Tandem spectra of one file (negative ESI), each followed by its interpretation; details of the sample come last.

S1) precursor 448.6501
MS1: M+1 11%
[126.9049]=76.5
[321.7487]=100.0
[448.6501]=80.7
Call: Likely inorganic or metal-containing ion. Retention time: 46 s.

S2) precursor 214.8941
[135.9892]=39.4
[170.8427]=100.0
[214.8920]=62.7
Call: Likely inorganic or metal-containing ion. This scan alone may not settle the call. Retention time: 44 s.

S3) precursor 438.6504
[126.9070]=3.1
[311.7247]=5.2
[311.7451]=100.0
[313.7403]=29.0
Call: Likely inorganic or metal-containing ion. This scan alone may not settle the call. Retention time: 53 s.

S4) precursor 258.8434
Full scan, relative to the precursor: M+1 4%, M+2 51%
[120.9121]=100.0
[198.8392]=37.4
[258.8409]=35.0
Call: Likely inorganic or metal-containing ion. This scan alone may not settle the call. Retention time: 47 s.

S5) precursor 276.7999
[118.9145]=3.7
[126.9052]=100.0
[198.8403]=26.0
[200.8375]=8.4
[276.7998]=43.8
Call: Likely inorganic or metal-containing ion. This scan alone may not settle the call. Retention time: 44 s.

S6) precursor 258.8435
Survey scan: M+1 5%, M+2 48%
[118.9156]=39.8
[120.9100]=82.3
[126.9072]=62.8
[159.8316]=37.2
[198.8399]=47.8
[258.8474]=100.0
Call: Likely inorganic or metal-containing ion. Retention time: 50 s.

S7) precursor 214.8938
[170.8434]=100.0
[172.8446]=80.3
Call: Likely inorganic or metal-containing ion. This scan alone may not settle the call. Retention time: 42 s.

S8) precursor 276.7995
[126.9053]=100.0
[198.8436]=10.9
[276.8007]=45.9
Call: Likely inorganic or metal-containing ion. This scan alone may not settle the call. Retention time: 50 s.

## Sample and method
Source: Asparagopsis taxiformis
Mass spectrometer: Bruker timsTOF
This injection: time: Winter; material: gametophyte thalli; sampling year: 2023; sample source: sample; temp: 17
Project: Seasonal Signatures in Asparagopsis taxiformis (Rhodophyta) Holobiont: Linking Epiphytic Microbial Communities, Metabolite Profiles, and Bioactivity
